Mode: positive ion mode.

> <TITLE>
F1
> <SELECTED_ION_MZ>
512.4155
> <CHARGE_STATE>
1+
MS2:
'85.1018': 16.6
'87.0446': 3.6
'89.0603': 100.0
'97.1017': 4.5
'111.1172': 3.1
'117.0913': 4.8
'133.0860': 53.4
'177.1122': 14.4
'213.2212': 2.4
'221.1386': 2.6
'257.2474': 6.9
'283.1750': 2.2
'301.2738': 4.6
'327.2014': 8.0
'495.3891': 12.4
Likely Dodecylheptaglycol, CCCCCCCCCCCCOCCOCCOCCOCCOCCOCCOCCO or a close isomer (C26H54O8, [M+NH4]+). tR 10.8 min.
Fragment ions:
  85.1018 C6H13+
  89.0603 C4H9O2+
  97.1017 C7H13+
  117.0913 C6H13O2+
  133.0860 C6H13O3+
  177.1122 C8H17O4+
  257.2474 C16H33O2+
  327.2014 C14H31O8+
  495.3891 C26H55O8+
Chance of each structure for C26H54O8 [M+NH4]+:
  Dodecylheptaglycol, CCCCCCCCCCCCOCCOCCOCCOCCOCCOCCOCCO (0.70)
  not listed (0.30)

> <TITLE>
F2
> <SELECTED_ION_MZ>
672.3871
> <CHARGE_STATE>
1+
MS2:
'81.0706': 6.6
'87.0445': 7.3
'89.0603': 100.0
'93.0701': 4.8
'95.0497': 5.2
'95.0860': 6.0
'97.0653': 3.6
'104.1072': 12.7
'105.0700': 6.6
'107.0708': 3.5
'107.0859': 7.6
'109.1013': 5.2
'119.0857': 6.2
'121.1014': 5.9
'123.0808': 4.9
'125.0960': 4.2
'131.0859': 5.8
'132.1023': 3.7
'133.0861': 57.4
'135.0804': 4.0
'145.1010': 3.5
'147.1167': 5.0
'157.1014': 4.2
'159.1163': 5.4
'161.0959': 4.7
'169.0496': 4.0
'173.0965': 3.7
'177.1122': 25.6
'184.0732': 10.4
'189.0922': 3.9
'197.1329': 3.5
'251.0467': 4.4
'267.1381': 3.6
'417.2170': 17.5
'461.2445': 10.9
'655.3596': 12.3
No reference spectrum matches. Formula candidates: C36H54N3O9+, score 0.10. By mass alone: 133.0861 C6H13O3+, 131.0859 C10H11+, 121.1014 C9H13+, 119.0857 C9H11+, 109.1013 C8H13+, 107.0859 C8H11+, 105.0700 C8H9+, 104.1072 C5H14NO+, 95.0860 C7H11+, 95.0497 C6H7O+, 89.0603 C4H9O2+, 87.0445 C4H7O2+, 81.0706 C6H9+. tR 10.8 min.

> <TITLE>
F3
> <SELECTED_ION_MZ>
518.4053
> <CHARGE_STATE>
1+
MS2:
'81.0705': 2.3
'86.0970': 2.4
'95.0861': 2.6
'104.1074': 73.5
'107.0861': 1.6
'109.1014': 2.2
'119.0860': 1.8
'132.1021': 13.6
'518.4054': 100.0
[M+H]+ of C28H55NO7; a weak lead is LDGCC 18:0, CCCCCCCCCCCCCCCCCC(=O)OCC(O)COC(OCC[N+](C)(C)C)C(=O)[O-] or something close to it. tR 10.7 min.
Fragment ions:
  104.1074 C5H14NO+
  132.1021 C6H14NO2+
  518.4054 precursor
Chance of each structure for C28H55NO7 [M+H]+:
  LDGCC 18:0, CCCCCCCCCCCCCCCCCC(=O)OCC(O)COC(OCC[N+](C)(C)C)C(=O)[O-] (0.58)
  not listed (0.42)

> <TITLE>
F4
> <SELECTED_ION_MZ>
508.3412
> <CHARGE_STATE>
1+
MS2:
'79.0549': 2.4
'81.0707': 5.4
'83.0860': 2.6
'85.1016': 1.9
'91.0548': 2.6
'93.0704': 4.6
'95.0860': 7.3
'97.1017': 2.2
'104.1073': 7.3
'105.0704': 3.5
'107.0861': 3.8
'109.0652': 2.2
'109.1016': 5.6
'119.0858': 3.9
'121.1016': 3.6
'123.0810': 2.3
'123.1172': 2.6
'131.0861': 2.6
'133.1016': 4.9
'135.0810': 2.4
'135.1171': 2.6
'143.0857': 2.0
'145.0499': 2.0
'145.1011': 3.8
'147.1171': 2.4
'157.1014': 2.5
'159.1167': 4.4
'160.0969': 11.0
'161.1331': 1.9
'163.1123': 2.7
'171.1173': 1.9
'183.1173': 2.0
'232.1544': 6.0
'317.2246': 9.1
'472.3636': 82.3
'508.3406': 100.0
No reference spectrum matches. No confident formula. By mass alone: 159.1167 C12H15+, 133.1016 C10H13+, 109.1016 C8H13+, 104.1073 C5H14NO+, 95.0860 C7H11+, 93.0704 C7H9+, 81.0707 C6H9+. tR 10.7 min.

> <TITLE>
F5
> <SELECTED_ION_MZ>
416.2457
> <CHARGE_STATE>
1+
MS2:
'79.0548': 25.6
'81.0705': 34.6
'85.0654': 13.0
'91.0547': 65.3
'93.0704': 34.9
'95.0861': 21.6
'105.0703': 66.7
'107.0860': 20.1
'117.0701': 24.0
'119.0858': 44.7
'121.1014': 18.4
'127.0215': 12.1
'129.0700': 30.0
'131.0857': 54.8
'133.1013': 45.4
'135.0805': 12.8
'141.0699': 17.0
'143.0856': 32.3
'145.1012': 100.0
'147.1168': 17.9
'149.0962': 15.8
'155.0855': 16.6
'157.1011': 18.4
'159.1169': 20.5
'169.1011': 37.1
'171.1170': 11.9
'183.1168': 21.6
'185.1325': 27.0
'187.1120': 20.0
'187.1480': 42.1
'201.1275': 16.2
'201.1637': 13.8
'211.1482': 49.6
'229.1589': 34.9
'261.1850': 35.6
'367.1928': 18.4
C21H38NO5S+; most likely C21H34O5S as [M+NH4]+. No structure assigned. tR 10.6 min.
Fragment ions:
  79.0548 C6H7+
  81.0705 C6H9+
  85.0654 C5H9O+
  91.0547 C7H7+
  93.0704 C7H9+
  95.0861 C7H11+
  105.0703 C8H9+
  107.0860 C8H11+
  117.0701 C9H9+
  119.0858 C9H11+
  121.1014 C9H13+
  127.0215 C6H7OS+
  129.0700 C10H9+
  131.0857 C10H11+
  133.1013 C10H13+
  135.0805 C9H11O+
  141.0699 C11H9+
  143.0856 C11H11+
  145.1012 C11H13+
  147.1168 C11H15+
  149.0962 C10H13O+
  155.0855 C12H11+
  157.1011 C12H13+
  159.1169 C12H15+
  169.1011 C13H13+
  171.1170 C13H15+
  183.1168 C14H15+
  185.1325 C14H17+
  187.1120 C13H15O+
  187.1480 C14H19+
  201.1275 C14H17O+
  201.1637 C15H21+
  211.1482 C16H19+
  261.1850 C17H25O2+

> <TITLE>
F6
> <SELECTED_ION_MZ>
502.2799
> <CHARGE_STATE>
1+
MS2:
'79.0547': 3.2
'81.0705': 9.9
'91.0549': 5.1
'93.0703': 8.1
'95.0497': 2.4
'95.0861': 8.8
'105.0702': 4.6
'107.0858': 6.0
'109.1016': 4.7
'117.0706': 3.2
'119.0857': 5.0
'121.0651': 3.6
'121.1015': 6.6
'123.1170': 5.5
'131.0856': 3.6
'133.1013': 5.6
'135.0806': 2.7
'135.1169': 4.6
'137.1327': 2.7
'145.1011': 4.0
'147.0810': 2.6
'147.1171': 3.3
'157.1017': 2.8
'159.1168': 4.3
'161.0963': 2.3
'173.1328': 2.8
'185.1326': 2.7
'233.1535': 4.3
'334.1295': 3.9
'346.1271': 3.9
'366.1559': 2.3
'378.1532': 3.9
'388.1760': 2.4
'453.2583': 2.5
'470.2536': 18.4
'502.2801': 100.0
C28H40NO7+; most likely C28H39NO7 as [M+H]+. No structure assigned. tR 10.8 min.
Fragment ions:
  79.0547 C6H7+
  81.0705 C6H9+
  91.0549 C7H7+
  93.0703 C7H9+
  95.0497 C6H7O+
  95.0861 C7H11+
  105.0702 C8H9+
  107.0858 C8H11+
  109.1016 C8H13+
  117.0706 C9H9+
  119.0857 C9H11+
  121.0651 C8H9O+
  121.1015 C9H13+
  123.1170 C9H15+
  131.0856 C10H11+
  133.1013 C10H13+
  135.0806 C9H11O+
  135.1169 C10H15+
  137.1327 C10H17+
  145.1011 C11H13+
  147.0810 C10H11O+
  147.1171 C11H15+
  157.1017 C12H13+
  159.1168 C12H15+
  161.0963 C11H13O+
  173.1328 C13H17+
  185.1326 C14H17+
  233.1535 C15H21O2+
  334.1295 C17H20NO6+
  366.1559 C18H24NO7+
  388.1760 C21H26NO6+
  470.2536 C27H36NO6+
  502.2801 precursor

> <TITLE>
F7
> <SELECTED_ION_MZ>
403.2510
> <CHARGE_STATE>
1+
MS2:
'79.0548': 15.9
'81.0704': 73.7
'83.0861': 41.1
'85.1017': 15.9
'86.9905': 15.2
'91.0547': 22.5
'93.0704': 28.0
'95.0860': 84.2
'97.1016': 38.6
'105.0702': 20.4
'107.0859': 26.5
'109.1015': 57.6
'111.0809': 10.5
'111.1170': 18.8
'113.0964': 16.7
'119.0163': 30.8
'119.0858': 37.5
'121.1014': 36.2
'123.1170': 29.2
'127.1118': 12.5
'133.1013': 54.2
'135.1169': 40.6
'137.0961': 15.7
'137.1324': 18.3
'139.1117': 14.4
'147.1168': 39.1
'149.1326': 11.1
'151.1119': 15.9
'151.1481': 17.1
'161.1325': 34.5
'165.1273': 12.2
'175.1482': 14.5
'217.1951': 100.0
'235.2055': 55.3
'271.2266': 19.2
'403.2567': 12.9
Best ion formula, uncertain: C21H39O5S+. This ion alone may not settle the call. tR 10.9 min.
Fragment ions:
  79.0548 C6H7+
  81.0704 C6H9+
  83.0861 C6H11+
  85.1017 C6H13+
  86.9905 C3H3OS+
  91.0547 C7H7+
  93.0704 C7H9+
  95.0860 C7H11+
  97.1016 C7H13+
  105.0702 C8H9+
  107.0859 C8H11+
  109.1015 C8H13+
  111.0809 C7H11O+
  111.1170 C8H15+
  113.0964 C7H13O+
  119.0163 C4H7O2S+
  119.0858 C9H11+
  121.1014 C9H13+
  123.1170 C9H15+
  127.1118 C8H15O+
  133.1013 C10H13+
  135.1169 C10H15+
  137.0961 C9H13O+
  137.1324 C10H17+
  139.1117 C9H15O+
  147.1168 C11H15+
  149.1326 C11H17+
  151.1119 C10H15O+
  151.1481 C11H19+
  161.1325 C12H17+
  165.1273 C11H17O+
  175.1482 C13H19+
  217.1951 C16H25+
  235.2055 C16H27O+
  271.2266 C16H31O3+
  403.2567 precursor

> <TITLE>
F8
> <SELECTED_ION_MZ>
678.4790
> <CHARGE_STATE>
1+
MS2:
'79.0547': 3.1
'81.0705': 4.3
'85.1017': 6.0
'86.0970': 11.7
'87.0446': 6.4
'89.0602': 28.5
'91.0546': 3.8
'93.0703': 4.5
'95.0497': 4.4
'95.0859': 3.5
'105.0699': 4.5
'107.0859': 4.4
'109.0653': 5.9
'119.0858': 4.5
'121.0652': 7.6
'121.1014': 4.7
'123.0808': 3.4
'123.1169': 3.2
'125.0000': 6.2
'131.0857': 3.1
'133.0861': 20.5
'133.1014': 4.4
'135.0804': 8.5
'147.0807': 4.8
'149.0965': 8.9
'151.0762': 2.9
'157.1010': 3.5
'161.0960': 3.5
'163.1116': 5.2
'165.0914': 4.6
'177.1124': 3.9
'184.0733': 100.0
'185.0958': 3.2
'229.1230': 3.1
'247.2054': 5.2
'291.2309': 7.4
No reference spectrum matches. No confident formula. By mass alone: 149.0965 C10H13O+, 133.0861 C6H13O3+, 121.0652 C8H9O+, 109.0653 C7H9O+, 89.0602 C4H9O2+, 87.0446 C4H7O2+, 86.0970 C5H12N+, 85.1017 C6H13+. tR 10.6 min.

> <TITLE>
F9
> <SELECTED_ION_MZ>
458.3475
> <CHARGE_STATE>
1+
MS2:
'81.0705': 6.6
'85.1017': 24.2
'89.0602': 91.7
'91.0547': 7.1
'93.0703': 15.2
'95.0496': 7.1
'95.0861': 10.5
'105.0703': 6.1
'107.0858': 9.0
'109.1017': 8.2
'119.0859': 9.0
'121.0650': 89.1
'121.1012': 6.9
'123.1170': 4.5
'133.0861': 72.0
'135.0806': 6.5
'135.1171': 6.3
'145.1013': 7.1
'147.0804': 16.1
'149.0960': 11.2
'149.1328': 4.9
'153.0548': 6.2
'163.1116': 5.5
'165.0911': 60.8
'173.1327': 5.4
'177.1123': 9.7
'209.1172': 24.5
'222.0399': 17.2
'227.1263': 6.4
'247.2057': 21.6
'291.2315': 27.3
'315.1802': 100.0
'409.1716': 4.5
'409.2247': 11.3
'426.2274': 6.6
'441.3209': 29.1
[M+NH4]+ of C25H44O6; a weak lead is CCCCCCCCCc1ccc(OCCOCCOCCOCCOCCO)cc1 or something close to it. tR 10.7 min.
Fragment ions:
  81.0705 C6H9+
  85.1017 C6H13+
  91.0547 C7H7+
  93.0703 C7H9+
  95.0496 C6H7O+
  95.0861 C7H11+
  105.0703 C8H9+
  107.0858 C8H11+
  109.1017 C8H13+
  119.0859 C9H11+
  121.0650 C8H9O+
  121.1012 C9H13+
  123.1170 C9H15+
  135.0806 C9H11O+
  135.1171 C10H15+
  145.1013 C11H13+
  147.0804 C10H11O+
  149.0960 C10H13O+
  149.1328 C11H17+
  153.0548 C8H9O3+
  163.1116 C11H15O+
  165.0911 C10H13O2+
  173.1327 C13H17+
  209.1172 C12H17O3+
  247.2057 C17H27O+
  315.1802 C16H27O6+
  441.3209 C25H45O6+
Chance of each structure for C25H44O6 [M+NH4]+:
  CCCCCCC(C)(C)c1ccc(OCCOCCOCCOCCOCCO)cc1 (0.28)
  CCCCCCCCCc1ccc(OCCOCCOCCOCCOCCO)cc1 (0.14)
  not listed (0.58)

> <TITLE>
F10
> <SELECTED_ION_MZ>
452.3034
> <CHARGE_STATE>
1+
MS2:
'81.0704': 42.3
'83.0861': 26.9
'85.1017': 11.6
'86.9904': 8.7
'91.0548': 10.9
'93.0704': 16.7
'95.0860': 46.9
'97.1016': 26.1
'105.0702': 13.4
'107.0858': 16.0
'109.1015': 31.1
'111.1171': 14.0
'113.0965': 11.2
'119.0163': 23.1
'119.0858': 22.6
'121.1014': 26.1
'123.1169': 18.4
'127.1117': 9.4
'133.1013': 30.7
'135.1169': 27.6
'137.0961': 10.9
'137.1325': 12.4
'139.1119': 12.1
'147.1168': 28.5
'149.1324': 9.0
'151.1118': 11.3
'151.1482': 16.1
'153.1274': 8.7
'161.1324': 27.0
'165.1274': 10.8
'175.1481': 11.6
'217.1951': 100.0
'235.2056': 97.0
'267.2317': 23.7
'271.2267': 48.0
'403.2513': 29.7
C22H46NO6S+; most likely C22H42O6S as [M+NH4]+. No structure assigned. tR 10.8 min.
Fragment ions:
  81.0704 C6H9+
  83.0861 C6H11+
  85.1017 C6H13+
  86.9904 C3H3OS+
  91.0548 C7H7+
  93.0704 C7H9+
  95.0860 C7H11+
  97.1016 C7H13+
  105.0702 C8H9+
  107.0858 C8H11+
  109.1015 C8H13+
  111.1171 C8H15+
  113.0965 C7H13O+
  119.0163 C4H7O2S+
  119.0858 C9H11+
  121.1014 C9H13+
  123.1169 C9H15+
  127.1117 C8H15O+
  133.1013 C10H13+
  135.1169 C10H15+
  137.0961 C9H13O+
  137.1325 C10H17+
  139.1119 C9H15O+
  147.1168 C11H15+
  149.1324 C11H17+
  151.1118 C10H15O+
  151.1482 C11H19+
  153.1274 C10H17O+
  161.1324 C12H17+
  165.1274 C11H17O+
  175.1481 C13H19+
  217.1951 C16H25+
  235.2056 C16H27O+
  267.2317 C17H31O2+
  271.2267 C16H31O3+
  403.2513 C21H39O5S+

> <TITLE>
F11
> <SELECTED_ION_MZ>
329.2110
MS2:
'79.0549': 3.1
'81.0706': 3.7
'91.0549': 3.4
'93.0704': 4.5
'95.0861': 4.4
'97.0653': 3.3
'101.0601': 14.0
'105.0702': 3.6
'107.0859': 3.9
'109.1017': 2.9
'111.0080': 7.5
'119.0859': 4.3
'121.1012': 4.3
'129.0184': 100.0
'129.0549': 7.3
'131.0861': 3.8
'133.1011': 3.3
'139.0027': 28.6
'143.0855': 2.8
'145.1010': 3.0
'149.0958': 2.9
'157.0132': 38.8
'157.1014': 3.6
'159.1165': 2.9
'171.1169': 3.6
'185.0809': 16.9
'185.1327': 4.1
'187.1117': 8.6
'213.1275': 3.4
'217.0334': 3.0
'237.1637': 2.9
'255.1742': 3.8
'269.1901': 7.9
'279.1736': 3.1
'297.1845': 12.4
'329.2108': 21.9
Composition C21H29O3+; not identified further. A better scan would help confirm this. Some main peaks are unassigned, so the spectrum may be mixed. tR 10.8 min.

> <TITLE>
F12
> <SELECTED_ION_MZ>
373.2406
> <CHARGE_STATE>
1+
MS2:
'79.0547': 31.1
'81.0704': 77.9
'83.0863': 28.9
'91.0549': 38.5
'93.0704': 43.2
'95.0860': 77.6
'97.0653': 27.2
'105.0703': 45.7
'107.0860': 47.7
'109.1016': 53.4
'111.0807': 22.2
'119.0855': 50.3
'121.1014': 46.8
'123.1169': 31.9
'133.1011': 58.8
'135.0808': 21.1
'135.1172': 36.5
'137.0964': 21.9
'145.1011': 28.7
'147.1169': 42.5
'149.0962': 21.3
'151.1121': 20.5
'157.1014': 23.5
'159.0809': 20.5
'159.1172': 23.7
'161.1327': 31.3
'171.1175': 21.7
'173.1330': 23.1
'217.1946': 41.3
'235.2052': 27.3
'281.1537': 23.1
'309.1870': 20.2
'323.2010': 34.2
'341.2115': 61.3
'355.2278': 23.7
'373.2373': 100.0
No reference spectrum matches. No confident formula. By mass alone: 173.1330 C13H17+, 171.1175 C13H15+, 161.1327 C12H17+, 159.1172 C12H15+, 157.1014 C12H13+, 151.1121 C10H15O+, 149.0962 C10H13O+, 147.1169 C11H15+, 145.1011 C11H13+, 137.0964 C9H13O+, 135.1172 C10H15+, 135.0808 C9H11O+, 133.1011 C10H13+, 123.1169 C9H15+, 121.1014 C9H13+, 119.0855 C9H11+, 111.0807 C7H11O+, 109.1016 C8H13+, 107.0860 C8H11+, 105.0703 C8H9+, 97.0653 C6H9O+, 95.0860 C7H11+, 93.0704 C7H9+, 91.0549 C7H7+, 83.0863 C6H11+, 81.0704 C6H9+, 79.0547 C6H7+. tR 10.7 min.

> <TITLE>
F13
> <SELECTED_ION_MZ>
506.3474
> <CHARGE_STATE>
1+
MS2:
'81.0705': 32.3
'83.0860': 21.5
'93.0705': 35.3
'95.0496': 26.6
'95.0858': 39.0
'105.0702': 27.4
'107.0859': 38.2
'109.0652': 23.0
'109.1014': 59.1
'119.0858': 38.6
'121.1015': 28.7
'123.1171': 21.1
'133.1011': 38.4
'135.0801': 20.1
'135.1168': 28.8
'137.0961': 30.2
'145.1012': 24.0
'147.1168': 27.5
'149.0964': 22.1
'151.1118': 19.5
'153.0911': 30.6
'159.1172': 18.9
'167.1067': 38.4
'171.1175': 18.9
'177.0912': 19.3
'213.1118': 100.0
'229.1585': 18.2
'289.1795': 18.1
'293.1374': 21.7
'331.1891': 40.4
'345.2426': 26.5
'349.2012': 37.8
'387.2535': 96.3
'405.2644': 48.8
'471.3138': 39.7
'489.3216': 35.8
C29H48NO6+; most likely C29H44O6 as [M+NH4]+. No structure assigned. tR 10.8 min.
Fragment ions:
  81.0705 C6H9+
  83.0860 C6H11+
  93.0705 C7H9+
  95.0496 C6H7O+
  95.0858 C7H11+
  105.0702 C8H9+
  107.0859 C8H11+
  109.0652 C7H9O+
  109.1014 C8H13+
  119.0858 C9H11+
  121.1015 C9H13+
  123.1171 C9H15+
  133.1011 C10H13+
  135.0801 C9H11O+
  135.1168 C10H15+
  137.0961 C9H13O+
  145.1012 C11H13+
  147.1168 C11H15+
  149.0964 C10H13O+
  151.1118 C10H15O+
  153.0911 C9H13O2+
  159.1172 C12H15+
  167.1067 C10H15O2+
  171.1175 C13H15+
  177.0912 C11H13O2+
  213.1118 C11H17O4+
  229.1585 C16H21O+
  345.2426 C22H33O3+
  349.2012 C20H29O5+
  387.2535 C24H35O4+
  405.2644 C24H37O5+
  471.3138 C29H43O5+
  489.3216 C29H45O6+

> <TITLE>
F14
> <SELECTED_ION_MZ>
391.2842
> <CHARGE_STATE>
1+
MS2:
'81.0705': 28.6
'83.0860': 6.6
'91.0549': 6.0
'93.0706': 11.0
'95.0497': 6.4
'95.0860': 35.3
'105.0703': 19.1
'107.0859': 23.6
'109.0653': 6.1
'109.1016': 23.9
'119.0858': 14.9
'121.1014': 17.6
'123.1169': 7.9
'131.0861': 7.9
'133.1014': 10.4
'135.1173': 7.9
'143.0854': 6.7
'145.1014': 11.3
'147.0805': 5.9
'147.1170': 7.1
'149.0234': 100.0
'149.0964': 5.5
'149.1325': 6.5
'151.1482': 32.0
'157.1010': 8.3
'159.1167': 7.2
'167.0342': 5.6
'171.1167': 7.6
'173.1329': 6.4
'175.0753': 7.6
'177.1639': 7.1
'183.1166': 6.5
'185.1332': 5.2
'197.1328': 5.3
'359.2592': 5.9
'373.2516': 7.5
C24H39O4+; most likely C24H38O4 as [M+H]+. No structure assigned. tR 10.8 min.
Fragment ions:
  81.0705 C6H9+
  83.0860 C6H11+
  91.0549 C7H7+
  93.0706 C7H9+
  95.0497 C6H7O+
  95.0860 C7H11+
  105.0703 C8H9+
  107.0859 C8H11+
  109.0653 C7H9O+
  109.1016 C8H13+
  119.0858 C9H11+
  121.1014 C9H13+
  123.1169 C9H15+
  131.0861 C10H11+
  133.1014 C10H13+
  135.1173 C10H15+
  143.0854 C11H11+
  145.1014 C11H13+
  147.0805 C10H11O+
  147.1170 C11H15+
  149.0234 C8H5O3+
  149.0964 C10H13O+
  149.1325 C11H17+
  151.1482 C11H19+
  157.1010 C12H13+
  159.1167 C12H15+
  167.0342 C8H7O4+
  171.1167 C13H15+
  173.1329 C13H17+
  175.0753 C11H11O2+
  177.1639 C13H21+
  183.1166 C14H15+
  185.1332 C14H17+
  197.1328 C15H17+
  359.2592 C23H35O3+
Chance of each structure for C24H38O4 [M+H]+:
  Dioctyl Phthalate, CCCCCCCCOC(=O)c1ccccc1C(=O)OCCCCCCCC (0.14)
  dimethyl docosa-10,12-diynedioate, COC(=O)CCCCCCCCC#CC#CCCCCCCCCC(=O)OC (0.06)
  Diisooctyl phthalate, CC(C)CCCCCOC(=O)c1ccccc1C(=O)OCCCCCC(C)C (0.04)
  Apocholic acid, CC(CCC(=O)O)C1CCC2=C3CCC4CC(O)CCC4(C)C3CC(O)C21C (0.03)
  not listed (0.73)

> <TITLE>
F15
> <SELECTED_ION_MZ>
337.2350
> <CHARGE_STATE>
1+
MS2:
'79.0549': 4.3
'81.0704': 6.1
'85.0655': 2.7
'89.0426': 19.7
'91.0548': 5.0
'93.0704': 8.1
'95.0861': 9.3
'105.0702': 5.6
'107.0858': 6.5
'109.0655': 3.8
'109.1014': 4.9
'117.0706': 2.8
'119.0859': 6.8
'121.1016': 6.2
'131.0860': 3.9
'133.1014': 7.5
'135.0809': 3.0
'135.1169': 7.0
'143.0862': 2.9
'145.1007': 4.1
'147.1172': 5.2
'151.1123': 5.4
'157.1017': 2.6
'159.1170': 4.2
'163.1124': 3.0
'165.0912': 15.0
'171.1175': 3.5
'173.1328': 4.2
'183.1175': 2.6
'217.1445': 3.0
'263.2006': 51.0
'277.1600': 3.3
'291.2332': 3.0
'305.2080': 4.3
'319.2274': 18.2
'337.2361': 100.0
Best ion formula, uncertain: C18H34NaO4+. This ion alone may not settle the call. tR 10.7 min.
Fragment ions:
  79.0549 C6H7+
  81.0704 C6H9+
  85.0655 C5H9O+
  91.0548 C7H7+
  93.0704 C7H9+
  95.0861 C7H11+
  105.0702 C8H9+
  107.0858 C8H11+
  109.0655 C7H9O+
  109.1014 C8H13+
  117.0706 C9H9+
  119.0859 C9H11+
  121.1016 C9H13+
  131.0860 C10H11+
  133.1014 C10H13+
  135.0809 C9H11O+
  135.1169 C10H15+
  143.0862 C11H11+
  145.1007 C11H13+
  147.1172 C11H15+
  151.1123 C10H15O+
  157.1017 C12H13+
  159.1170 C12H15+
  163.1124 C11H15O+
  165.0912 C10H13O2+
  171.1175 C13H15+
  173.1328 C13H17+
  217.1445 C11H21O4+
  263.2006 C17H27O2+
  337.2361 precursor

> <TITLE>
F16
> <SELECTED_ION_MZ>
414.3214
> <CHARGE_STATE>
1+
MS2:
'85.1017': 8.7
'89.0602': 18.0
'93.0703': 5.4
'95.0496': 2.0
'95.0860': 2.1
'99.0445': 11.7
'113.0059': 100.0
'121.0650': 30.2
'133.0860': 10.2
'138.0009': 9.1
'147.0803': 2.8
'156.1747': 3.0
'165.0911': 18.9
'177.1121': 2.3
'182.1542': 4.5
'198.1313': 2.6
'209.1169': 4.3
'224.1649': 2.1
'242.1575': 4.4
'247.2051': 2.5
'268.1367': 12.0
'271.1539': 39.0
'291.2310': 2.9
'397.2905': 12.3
C23H44NO5+; most likely C23H40O5 as [M+NH4]+. No structure assigned. tR 10.7 min.
Fragment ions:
  85.1017 C6H13+
  93.0703 C7H9+
  99.0445 C5H7O2+
  121.0650 C8H9O+
  165.0911 C10H13O2+
  182.1542 C11H20NO+
  271.1539 C14H23O5+

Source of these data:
Source given for the study: environmental samples
Instrument: Q Exactive
Setting: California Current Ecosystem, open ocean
Material: seawater dissolved organic matter
Extract: solid-phase extraction, PPL cartridge
Dataset: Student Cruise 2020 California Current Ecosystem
Keywords: DOM, Ocean, CCE
